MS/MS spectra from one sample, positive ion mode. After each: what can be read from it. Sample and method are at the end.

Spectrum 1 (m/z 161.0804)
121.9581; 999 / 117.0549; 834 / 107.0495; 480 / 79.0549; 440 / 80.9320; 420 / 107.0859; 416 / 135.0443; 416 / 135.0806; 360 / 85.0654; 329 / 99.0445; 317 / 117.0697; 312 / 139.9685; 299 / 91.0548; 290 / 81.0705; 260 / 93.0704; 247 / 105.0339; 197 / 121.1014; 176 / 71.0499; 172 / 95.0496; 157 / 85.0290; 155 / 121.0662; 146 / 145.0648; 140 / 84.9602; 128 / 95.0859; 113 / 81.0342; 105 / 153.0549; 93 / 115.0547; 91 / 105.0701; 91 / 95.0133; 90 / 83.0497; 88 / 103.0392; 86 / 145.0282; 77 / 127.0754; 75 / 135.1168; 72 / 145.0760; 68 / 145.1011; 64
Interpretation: Tentative composition C7H13O4+. Eluted at 7.3 min.

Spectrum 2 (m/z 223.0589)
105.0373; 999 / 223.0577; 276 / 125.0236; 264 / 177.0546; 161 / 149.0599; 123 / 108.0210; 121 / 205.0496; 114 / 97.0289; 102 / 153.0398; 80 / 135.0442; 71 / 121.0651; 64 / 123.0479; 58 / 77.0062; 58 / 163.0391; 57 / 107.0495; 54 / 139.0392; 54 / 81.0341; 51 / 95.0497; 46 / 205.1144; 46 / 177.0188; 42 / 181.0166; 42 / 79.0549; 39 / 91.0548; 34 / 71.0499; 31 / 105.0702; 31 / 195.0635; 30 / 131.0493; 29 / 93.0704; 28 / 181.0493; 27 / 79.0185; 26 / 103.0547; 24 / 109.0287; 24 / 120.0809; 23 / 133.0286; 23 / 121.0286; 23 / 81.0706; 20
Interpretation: Mass differences fit H2O to 205.0496, CH2O2 to 177.0546, C2H2O3 to 149.0599. Fragments with one fitting formula: 139.0392 C7H7O3+, 125.0236 C6H5O3+, 121.0651 C8H9O+, 107.0495 C7H7O+, 97.0289 C5H5O2+, 81.0341 C5H5O+. Eluted at 7.5 min.

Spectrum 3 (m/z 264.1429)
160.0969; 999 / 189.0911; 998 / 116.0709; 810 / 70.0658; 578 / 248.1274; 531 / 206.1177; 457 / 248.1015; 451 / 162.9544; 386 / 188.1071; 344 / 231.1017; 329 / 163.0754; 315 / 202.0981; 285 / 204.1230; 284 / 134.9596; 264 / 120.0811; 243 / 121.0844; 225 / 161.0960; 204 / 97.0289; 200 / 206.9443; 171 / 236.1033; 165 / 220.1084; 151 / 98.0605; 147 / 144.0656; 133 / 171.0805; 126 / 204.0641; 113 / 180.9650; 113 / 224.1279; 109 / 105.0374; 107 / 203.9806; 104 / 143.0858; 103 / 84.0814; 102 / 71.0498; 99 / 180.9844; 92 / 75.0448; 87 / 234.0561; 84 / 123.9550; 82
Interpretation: Mass differences fit C2H4O2 to 204.1230. Fragments with one fitting formula: 161.0960 C11H13O+, 160.0969 C7H14NO3+, 144.0656 C6H10NO3+, 143.0858 C11H11+, 120.0811 C8H10N+, 116.0709 C5H10NO2+, 98.0605 C5H8NO+, 84.0814 C5H10N+. Possible markers: 120.0811 (phenylalanine immonium). Eluted at 7.5 min.

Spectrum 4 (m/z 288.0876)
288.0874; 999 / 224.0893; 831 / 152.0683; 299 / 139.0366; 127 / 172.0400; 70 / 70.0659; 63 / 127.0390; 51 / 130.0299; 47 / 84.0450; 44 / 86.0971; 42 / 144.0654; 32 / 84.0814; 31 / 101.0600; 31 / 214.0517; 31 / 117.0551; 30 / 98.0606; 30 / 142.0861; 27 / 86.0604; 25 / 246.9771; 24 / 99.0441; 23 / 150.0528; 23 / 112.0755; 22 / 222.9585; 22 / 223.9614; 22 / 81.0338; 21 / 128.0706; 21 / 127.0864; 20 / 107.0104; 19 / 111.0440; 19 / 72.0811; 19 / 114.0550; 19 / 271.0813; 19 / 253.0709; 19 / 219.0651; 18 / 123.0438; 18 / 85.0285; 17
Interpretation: Fragments with one fitting formula: 127.0390 C6H7O3+, 86.0971 C5H12N+, 84.0450 C4H6NO+. Formula candidates: C10H19NNaO5S+ (87% of fragment height). Eluted at 7.2 min.

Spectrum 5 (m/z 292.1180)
250.0709; 999 [C12H12NO5+] / 202.1057; 961 / 246.1334; 920 / 72.0815; 732 [C4H10N+] / 292.1190; 724 [precursor] / 112.1125; 643 [C7H14N+] / 182.0813; 568 [C9H12NO3+] / 84.0452; 463 [C4H6NO+] / 158.1178; 448 / 98.0244; 389 [C4H4NO2+] / 228.0861; 377 / 111.0443; 367 [C6H7O2+] / 143.0342; 348 [C6H7O4+] / 201.1017; 313 / 116.0709; 305 [C5H10NO2+] / 102.0554; 300 [C4H8NO2+] / 70.0659; 295 [C4H8N+] / 210.0760; 289 [C10H12NO4+] / 86.0607; 284 [C4H8NO+] / 99.0445; 278 [C5H7O2+] / 274.1069; 260 / 97.0290; 247 [C5H5O2+] / 125.0236; 243 [C6H5O3+] / 86.0972; 241 [C5H12N+] / 101.0603; 229 [C5H9O2+] / 180.1016; 223 [C10H14NO2+] / 81.0341; 206 [C5H5O+] / 130.0502; 197 [C5H8NO3+] / 150.0550; 192 [C8H8NO2+] / 97.0653; 184 [C6H9O+] / 221.0937; 169 / 83.0500; 154 [C5H7O+] / 175.0875; 150 / 163.0797; 149 / 85.0657; 147 [C5H9O+] / 186.0564; 144 [C11H8NO2+]
Interpretation: Tentative composition C15H18NO5+. Eluted at 7.4 min.

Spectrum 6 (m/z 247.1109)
183.1129; 999 [C9H15N2O2+] / 225.9565; 292 / 155.1179; 180 [C8H15N2O+] / 185.1183; 161 / 243.9672; 155 / 127.0867; 123 [C6H11N2O+] / 86.0969; 67 [C5H12N+] / 138.0916; 44 [C8H12NO+] / 184.1167; 44 / 113.0234; 43 [C5H5O3+] / 91.0546; 40 [C7H7+] / 101.0711; 39 / 99.0920; 38 / 224.9547; 37 / 84.0449; 35 / 81.0342; 35 / 83.0499; 34 / 203.0710; 33 / 79.0548; 27 / 203.1271; 26 / 119.0856; 25 / 219.0654; 25 / 105.0700; 25 / 175.0752; 24 / 95.0858; 24 / 203.1070; 24 / 157.1240; 24 / 101.0599; 22 / 111.0441; 22 / 109.0285; 22 / 165.9717; 21 / 231.0672; 20 / 93.0702; 20 / 189.1635; 20
Interpretation: Likely formula C10H18N2O3S ([M+H]+, ion C10H19N2O3S+). A better scan would help confirm this. Eluted at 7.2 min.

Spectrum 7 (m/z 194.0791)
137.0597; 999 [C8H9O2+] / 155.0338; 182 / 91.0547; 163 [C7H7+] / 81.0341; 162 [C5H5O+] / 99.0445; 130 [C5H7O2+] / 119.0493; 124 [C8H7O+] / 71.0498; 120 [C4H7O+] / 154.0861; 98 [C8H12NO2+] / 109.0287; 82 [C6H5O2+] / 127.0392; 74 [C6H7O3+] / 136.0757; 57 [C8H10NO+] / 110.0603; 57 [C6H8NO+] / 178.0862; 51 / 108.0449; 47 [C6H6NO+] / 150.1278; 46 / 150.0545; 40 / 150.0914; 40 / 122.0603; 39 / 95.0496; 35 / 178.0481; 34 / 112.0760; 34 / 168.0650; 33 / 123.1168; 32 / 136.0392; 32 / 164.0707; 29 / 179.0703; 28 / 126.0745; 28 / 137.0244; 27 / 140.0340; 27 / 177.9958; 25 / 70.0658; 23 / 86.0606; 21 / 173.0119; 21
Interpretation: Tentative composition C8H13NNaO3+. Another ion of the same compound would help confirm this. Eluted at 7.4 min.

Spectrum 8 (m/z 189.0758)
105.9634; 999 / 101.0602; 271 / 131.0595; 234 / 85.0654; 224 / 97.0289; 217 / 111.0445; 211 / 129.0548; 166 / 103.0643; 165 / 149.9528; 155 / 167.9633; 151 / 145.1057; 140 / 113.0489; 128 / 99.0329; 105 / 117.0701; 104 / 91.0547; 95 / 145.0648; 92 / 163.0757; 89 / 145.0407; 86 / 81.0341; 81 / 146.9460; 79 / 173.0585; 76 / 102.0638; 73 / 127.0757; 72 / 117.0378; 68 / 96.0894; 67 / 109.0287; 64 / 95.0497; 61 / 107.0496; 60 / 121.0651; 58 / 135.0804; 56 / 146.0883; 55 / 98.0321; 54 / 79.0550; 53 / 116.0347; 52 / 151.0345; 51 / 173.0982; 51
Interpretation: Tentative composition C8H13O5+. Some main peaks are unassigned, so the spectrum may be mixed. Eluted at 7.2 min.

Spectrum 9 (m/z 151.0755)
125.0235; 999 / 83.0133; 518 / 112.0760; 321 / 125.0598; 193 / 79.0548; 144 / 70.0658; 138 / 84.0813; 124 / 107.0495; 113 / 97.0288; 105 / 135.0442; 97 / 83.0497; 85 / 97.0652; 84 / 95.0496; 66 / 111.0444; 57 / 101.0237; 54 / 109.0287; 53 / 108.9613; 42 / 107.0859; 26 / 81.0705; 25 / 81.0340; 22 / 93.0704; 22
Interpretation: Mass differences fit C5H8 to 83.0133. Fragments with one fitting formula: 125.0598 C7H9O2+, 111.0444 C6H7O2+, 109.0287 C6H5O2+, 107.0495 C7H7O+, 97.0652 C6H9O+, 97.0288 C5H5O2+, 95.0496 C6H7O+, 83.0497 C5H7O+, 83.0133 C4H3O2+, 79.0548 C6H7+. Eluted at 7.3 min.

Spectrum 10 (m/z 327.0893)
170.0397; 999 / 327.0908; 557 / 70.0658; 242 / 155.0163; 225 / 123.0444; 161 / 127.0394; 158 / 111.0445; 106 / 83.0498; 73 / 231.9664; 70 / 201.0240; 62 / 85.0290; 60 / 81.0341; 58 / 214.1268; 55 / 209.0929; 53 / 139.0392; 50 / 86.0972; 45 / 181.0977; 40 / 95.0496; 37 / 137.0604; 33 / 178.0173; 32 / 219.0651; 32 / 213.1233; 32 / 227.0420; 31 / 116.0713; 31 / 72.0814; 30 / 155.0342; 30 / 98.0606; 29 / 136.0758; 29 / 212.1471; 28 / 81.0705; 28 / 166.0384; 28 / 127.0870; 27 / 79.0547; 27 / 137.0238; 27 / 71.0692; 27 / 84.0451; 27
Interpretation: Fragments with one fitting formula: 139.0392 C7H7O3+, 127.0394 C6H7O3+, 123.0444 C7H7O2+, 111.0445 C6H7O2+, 85.0290 C4H5O2+, 83.0498 C5H7O+, 81.0341 C5H5O+. Eluted at 7.2 min.

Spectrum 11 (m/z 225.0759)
207.1128; 999 / 161.1073; 862 / 137.0598; 386 [C8H9O2+] / 95.0496; 248 [C6H7O+] / 165.0547; 248 [C9H9O3+] / 109.0651; 235 [C7H9O+] / 119.0494; 193 [C8H7O+] / 91.0547; 163 [C7H7+] / 81.0705; 147 [C6H9+] / 179.0699; 141 [C10H11O3+] / 225.0726; 141 / 137.0235; 126 [C7H5O3+] / 122.0605; 119 / 111.0444; 118 [C6H7O2+] / 79.0548; 109 [C6H7+] / 207.0658; 107 [C11H11O4+] / 161.0600; 105 [C10H9O2+] / 123.0442; 89 [C7H7O2+] / 139.0390; 85 [C7H7O3+] / 151.0755; 84 [C9H11O2+] / 133.0649; 83 [C9H9O+] / 83.0498; 80 [C5H7O+] / 99.0445; 76 [C5H7O2+] / 147.0441; 75 [C9H7O2+] / 81.0341; 74 [C5H5O+] / 109.0288; 72 [C6H5O2+] / 105.0703; 66 [C8H9+] / 121.0649; 61 [C8H9O+] / 107.0496; 59 [C7H7O+] / 125.0599; 57 [C7H9O2+] / 93.0340; 55 [C6H5O+] / 135.0442; 54 [C8H7O2+] / 70.0658; 52 / 149.0599; 52 [C9H9O2+] / 127.0393; 51 [C6H7O3+] / 126.0551; 45
Interpretation: Ion formula C11H13O5+; adduct and structure open. Eluted at 7.4 min.
Possible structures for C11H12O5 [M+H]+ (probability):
  CC12OC3OC4OC5OC(O1)C1C5C4C3C12 0.06
  massarigenin D, C=C1OC(=O)C2(C(C)C=CC(=O)C2O)C1O 0.05
  something else 0.89

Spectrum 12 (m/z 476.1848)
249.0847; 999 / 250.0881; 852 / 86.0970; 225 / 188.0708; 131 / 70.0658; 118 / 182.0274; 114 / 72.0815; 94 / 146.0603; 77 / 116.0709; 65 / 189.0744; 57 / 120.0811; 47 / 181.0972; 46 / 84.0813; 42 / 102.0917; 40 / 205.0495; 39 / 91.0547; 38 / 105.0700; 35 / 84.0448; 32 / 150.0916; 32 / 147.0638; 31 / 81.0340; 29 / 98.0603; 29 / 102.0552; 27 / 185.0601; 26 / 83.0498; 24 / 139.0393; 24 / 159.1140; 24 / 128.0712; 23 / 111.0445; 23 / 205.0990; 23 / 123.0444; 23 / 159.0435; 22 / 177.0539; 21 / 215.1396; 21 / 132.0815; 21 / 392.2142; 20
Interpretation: Fragments with one fitting formula: 116.0709 C5H10NO2+, 86.0970 C5H12N+. Possible markers: 86.0970 (leucine or isoleucine immonium). Eluted at 7.5 min.

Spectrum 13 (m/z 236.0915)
120.0810; 999 [C8H10N+] / 91.0547; 542 [C7H7+] / 146.0600; 305 [C9H8NO+] / 219.0841; 216 / 190.0818; 160 / 145.0284; 127 [C9H5O2+] / 147.0442; 81 [C9H7O2+] / 79.0549; 73 [C6H7+] / 191.0339; 72 [C10H7O4+] / 103.0546; 65 [C8H7+] / 138.0550; 58 [C7H8NO2+] / 134.0602; 52 [C8H8NO+] / 107.0494; 48 [C7H7O+] / 86.0970; 48 / 95.0496; 48 [C6H7O+] / 119.0494; 47 [C8H7O+] / 191.0891; 47 / 191.0700; 44 [C11H11O3+] / 86.0605; 43 [C4H8NO+] / 149.0598; 43 [C9H9O2+] / 177.0663; 43 / 163.0390; 39 / 108.0448; 38 / 113.0236; 38 / 120.0447; 37 / 70.0658; 37 / 93.0703; 36 / 151.0845; 35 / 121.0650; 33 / 170.0030; 32 / 209.0936; 32 / 177.0542; 32 / 219.0653; 32 / 106.0655; 32 / 163.0751; 30 / 135.0553; 30
Interpretation: Likely formula C12H13NO4 ([M+H]+, ion C12H14NO4+). Eluted at 7.6 min.

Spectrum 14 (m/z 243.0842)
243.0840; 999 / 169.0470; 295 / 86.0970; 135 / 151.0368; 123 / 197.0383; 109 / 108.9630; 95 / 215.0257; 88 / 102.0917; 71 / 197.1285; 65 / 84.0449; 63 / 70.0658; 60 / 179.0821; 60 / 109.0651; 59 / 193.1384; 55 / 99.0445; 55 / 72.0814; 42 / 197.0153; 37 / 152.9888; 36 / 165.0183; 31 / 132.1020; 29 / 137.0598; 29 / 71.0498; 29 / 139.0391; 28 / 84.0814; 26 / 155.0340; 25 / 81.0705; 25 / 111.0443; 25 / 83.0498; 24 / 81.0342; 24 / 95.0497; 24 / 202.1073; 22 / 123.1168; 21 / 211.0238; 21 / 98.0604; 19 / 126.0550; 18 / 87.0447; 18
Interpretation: Fragments with one fitting formula: 126.0550 C6H8NO2+, 99.0445 C5H7O2+, 98.0604 C5H8NO+, 87.0447 C4H7O2+, 84.0814 C5H10N+, 84.0449 C4H6NO+, 83.0498 C5H7O+, 81.0705 C6H9+. Possible markers: 84.0449 (glutamate or glutamine fragment). Eluted at 7.4 min.

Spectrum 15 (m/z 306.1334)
162.0220; 999 / 111.0444; 830 [C6H7O2+] / 70.0658; 708 [C4H8N+] / 120.0811; 542 [C8H10N+] / 88.0399; 433 [C3H6NO2+] / 130.0500; 310 [C5H8NO3+] / 74.0066; 273 / 120.0117; 238 / 180.0655; 236 [C9H10NO3+] / 83.0497; 218 [C5H7O+] / 164.0706; 206 [C9H10NO2+] / 84.0450; 195 [C4H6NO+] / 72.0815; 178 [C4H10N+] / 120.9957; 135 / 138.0550; 112 [C7H8NO2+] / 138.0220; 108 / 129.0548; 99 [C6H9O3+] / 170.0812; 96 [C8H12NO3+] / 105.0703; 91 [C8H9+] / 75.0447; 78 [C3H7O2+] / 92.0170; 75 / 125.0234; 74 [C6H5O3+] / 99.0081; 71 [C4H3O3+] / 162.0542; 67 / 99.0445; 64 [C5H7O2+] / 180.0328; 64 / 116.0170; 63 / 86.0970; 57 [C5H12N+] / 101.0237; 57 [C4H5O3+] / 115.0390; 56 [C5H7O3+] / 88.0763; 56 [C4H10NO+] / 127.0393; 54 [C6H7O3+] / 128.1069; 52 [C7H14NO+] / 81.0342; 51 [C5H5O+] / 84.0815; 49 [C5H10N+] / 191.1189; 48
Interpretation: Tentative composition C16H20NO5+. Eluted at 7.5 min.

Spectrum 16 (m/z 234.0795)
170.0812; 999 [C8H12NO3+] / 210.9587; 647 / 109.0287; 487 [C6H5O2+] / 152.0706; 310 [C8H10NO2+] / 108.0482; 302 [C3H10NOS+] / 115.0393; 264 [C5H7O3+] / 228.9693; 245 / 150.0775; 193 / 99.0445; 160 [C5H7O2+] / 86.0606; 126 [C4H8NO+] / 127.0392; 122 [C6H7O3+] / 216.0296; 105 / 85.0290; 96 [C4H5O2+] / 97.0288; 92 [C5H5O2+] / 234.0762; 81 / 87.0446; 68 [C4H7O2+] / 144.0444; 60 [C9H6NO+] / 124.0759; 58 [C7H10NO+] / 102.0553; 55 [C4H8NO2+] / 156.0656; 49 [C7H10NO3+] / 90.0555; 47 [C3H8NO2+] / 90.0377; 41 [C3H8NS+] / 81.0340; 41 [C5H5O+] / 138.0549; 37 / 126.0915; 35 / 125.0235; 34 / 185.0120; 32 / 216.1225; 30 / 74.0606; 29 / 184.0606; 29 / 105.0704; 29 / 104.0709; 29 / 174.0771; 28 / 126.0549; 28 / 142.0496; 27 / 101.0601; 27
Interpretation: Tentative composition C9H16NO4S+. Eluted at 7.3 min.

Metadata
Source given for the study: Streptomyces
Instrument: Q Exactive
Study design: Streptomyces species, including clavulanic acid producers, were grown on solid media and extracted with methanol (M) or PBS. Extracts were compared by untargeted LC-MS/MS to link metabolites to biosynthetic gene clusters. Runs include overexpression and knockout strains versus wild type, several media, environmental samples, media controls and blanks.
Extract: methanol
Genotype: wild type
Title: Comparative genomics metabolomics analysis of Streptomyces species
